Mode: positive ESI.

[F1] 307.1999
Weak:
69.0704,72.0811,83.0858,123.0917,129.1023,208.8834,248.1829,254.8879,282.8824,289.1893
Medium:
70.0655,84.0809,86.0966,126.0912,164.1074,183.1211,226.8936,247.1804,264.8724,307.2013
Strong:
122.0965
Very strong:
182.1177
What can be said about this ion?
Tentative composition C17H27N2O3+. (p = 0.51). Retention 2.0 min.
Peak formulas, by exact mass: 70.0655 C4H8N+ | 72.0811 C4H10N+ | 84.0809 C5H10N+ | 86.0966 C5H12N+ | 122.0965 C8H12N+ | 126.0912 C7H12NO+ | 164.1074 C10H14NO+ | 182.1177 C10H16NO2+ | 247.1804 C15H23N2O+ | 289.1893 C17H25N2O2+ | 307.2013 C17H27N2O3+ (precursor)

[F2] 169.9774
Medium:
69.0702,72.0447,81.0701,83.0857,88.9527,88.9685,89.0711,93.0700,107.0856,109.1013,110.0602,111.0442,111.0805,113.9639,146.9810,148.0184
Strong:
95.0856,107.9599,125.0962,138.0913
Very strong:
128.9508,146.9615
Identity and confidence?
Reads as metal adduct ion. (p = 0.53). Retention 2.1 min.

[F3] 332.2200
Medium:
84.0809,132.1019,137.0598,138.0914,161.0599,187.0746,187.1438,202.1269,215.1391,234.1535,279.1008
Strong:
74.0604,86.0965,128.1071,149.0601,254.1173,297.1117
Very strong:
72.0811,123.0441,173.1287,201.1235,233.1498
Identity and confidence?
Likely formula C15H29N3O5 ([M+H]+, ion C15H30N3O5+). This scan alone may not settle the call. (p = 0.79). Retention 1.9 min.
Peak formulas, by exact mass: 72.0811 C4H10N+ | 74.0604 C3H8NO+ | 84.0809 C5H10N+ | 86.0965 C5H12N+ | 123.0441 C7H7O2+ | 128.1071 C7H14NO+ | 132.1019 C6H14NO2+ | 137.0598 C8H9O2+ | 138.0914 C8H12NO+ | 149.0601 C9H9O2+ | 161.0599 C10H9O2+ | 173.1287 C8H17N2O2+ | 187.1438 C9H19N2O2+ | 201.1235 C9H17N2O3+ | 215.1391 C10H19N2O3+ | 233.1498 C10H21N2O4+

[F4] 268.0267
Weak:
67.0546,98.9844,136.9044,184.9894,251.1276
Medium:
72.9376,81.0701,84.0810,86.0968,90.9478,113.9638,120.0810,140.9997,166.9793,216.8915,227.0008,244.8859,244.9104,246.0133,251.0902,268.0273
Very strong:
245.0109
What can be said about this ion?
No confident formula. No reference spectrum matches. Retention 2.1 min.

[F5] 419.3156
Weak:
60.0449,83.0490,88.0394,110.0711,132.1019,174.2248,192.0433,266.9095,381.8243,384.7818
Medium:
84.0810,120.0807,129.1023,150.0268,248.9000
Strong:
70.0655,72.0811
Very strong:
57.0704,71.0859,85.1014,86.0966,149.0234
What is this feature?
Fragments with one fitting formula: 120.0807 C8H10N+, 86.0966 C5H12N+, 85.1014 C6H13+, 84.0810 C5H10N+, 72.0811 C4H10N+, 71.0859 C5H11+, 70.0655 C4H8N+, 57.0704 C4H9+. Possible markers: 86.0966 (leucine or isoleucine immonium), 70.0655 (proline immonium). No confident formula. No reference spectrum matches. Retention 2.2 min.

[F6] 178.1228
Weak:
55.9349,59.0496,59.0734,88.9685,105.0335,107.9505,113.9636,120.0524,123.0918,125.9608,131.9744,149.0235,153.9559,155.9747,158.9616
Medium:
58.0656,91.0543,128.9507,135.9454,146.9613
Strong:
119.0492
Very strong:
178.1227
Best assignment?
Tentatively trimethyl(phenacyl)azanium, C[N+](C)(C)CC(=O)c1ccccc1 or a related isomer (C11H16NO, [M]+). (p = 0.51). Retention 2.2 min.
Ranked candidates for C11H16NO [M]+: trimethyl(phenacyl)azanium, C[N+](C)(C)CC(=O)c1ccccc1, p=0.36 | something else, p=0.64
Peak formulas, by exact mass: 58.0656 C3H8N+ | 59.0496 C3H7O+ | 91.0543 C7H7+ | 105.0335 C7H5O+ | 119.0492 C8H7O+ | 178.1227 C11H16NO+ (precursor)

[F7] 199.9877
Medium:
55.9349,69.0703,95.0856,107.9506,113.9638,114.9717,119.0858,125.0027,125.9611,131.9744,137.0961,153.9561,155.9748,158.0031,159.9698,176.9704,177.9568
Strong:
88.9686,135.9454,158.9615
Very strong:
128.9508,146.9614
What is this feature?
Reads as inorganic or metal-containing ion. (p = 0.80). Retention 2.0 min.

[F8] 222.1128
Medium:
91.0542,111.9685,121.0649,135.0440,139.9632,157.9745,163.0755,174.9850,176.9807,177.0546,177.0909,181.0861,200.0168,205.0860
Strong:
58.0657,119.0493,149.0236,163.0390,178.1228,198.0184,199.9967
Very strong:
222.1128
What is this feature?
Likely formula C12H15NO3 ([M+H]+, ion C12H16NO3+). (p = 0.76). Retention 2.1 min.
Peak formulas, by exact mass: 58.0657 C3H8N+ | 91.0542 C7H7+ | 119.0493 C8H7O+ | 121.0649 C8H9O+ | 135.0440 C8H7O2+ | 149.0236 C8H5O3+ | 163.0390 C9H7O3+ | 163.0755 C10H11O2+ | 177.0546 C10H9O3+ | 177.0909 C11H13O2+ | 178.1228 C11H16NO+ | 181.0861 C10H13O3+ | 205.0860 C12H13O3+ | 222.1128 C12H16NO3+ (precursor)

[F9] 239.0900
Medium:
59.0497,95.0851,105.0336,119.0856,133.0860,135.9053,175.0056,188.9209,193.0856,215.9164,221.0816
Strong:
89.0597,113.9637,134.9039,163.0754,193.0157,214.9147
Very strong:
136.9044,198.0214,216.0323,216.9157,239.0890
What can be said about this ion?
Tentative composition C10H16NaO5+. This scan alone may not settle the call. Much of the strong signal is not assigned to this ion. Retention 2.1 min.

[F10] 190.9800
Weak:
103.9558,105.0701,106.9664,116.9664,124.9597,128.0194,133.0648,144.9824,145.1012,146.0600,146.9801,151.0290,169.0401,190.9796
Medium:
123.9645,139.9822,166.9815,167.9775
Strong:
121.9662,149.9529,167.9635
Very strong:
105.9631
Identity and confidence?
Reads as inorganic or metal-containing ion. (p = 0.80). Retention 2.1 min.

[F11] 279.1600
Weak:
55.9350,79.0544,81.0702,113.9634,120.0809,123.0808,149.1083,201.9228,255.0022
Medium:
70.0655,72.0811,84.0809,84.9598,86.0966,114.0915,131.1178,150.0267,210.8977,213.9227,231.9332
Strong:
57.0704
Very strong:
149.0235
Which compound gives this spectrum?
Fragments with one fitting formula: 86.0966 C5H12N+, 84.0809 C5H10N+, 72.0811 C4H10N+, 70.0655 C4H8N+, 57.0704 C4H9+. Possible markers: 86.0966 (leucine or isoleucine immonium). No confident formula. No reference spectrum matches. Retention 1.9 min.

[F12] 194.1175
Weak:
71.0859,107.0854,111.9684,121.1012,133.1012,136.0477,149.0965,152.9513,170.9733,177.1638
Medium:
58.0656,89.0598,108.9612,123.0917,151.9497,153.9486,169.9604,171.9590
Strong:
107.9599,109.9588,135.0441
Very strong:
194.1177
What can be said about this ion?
Likely formula C11H15NO2 ([M+H]+, ion C11H16NO2+). Retention 2.1 min.

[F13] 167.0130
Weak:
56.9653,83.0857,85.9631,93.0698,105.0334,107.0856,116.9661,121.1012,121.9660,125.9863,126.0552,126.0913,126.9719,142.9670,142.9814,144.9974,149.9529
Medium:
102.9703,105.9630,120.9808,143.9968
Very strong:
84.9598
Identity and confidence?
Reads as inorganic or metal-containing ion. (p = 0.80). Retention 2.2 min.

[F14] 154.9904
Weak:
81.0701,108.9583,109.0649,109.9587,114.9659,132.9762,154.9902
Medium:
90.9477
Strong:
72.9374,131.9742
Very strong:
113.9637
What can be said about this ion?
Reads as inorganic or metal-containing ion. (p = 0.80). Retention 2.1 min.

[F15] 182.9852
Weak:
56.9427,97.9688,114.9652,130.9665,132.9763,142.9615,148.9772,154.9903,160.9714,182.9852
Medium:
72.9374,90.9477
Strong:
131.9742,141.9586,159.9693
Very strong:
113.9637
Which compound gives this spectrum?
Reads as inorganic or metal-containing ion. (p = 0.80). Retention 2.2 min.

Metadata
Source: Rattus norvegicus
MS platform: Q Exactive
Material: feces
Study: ONR RatStudy
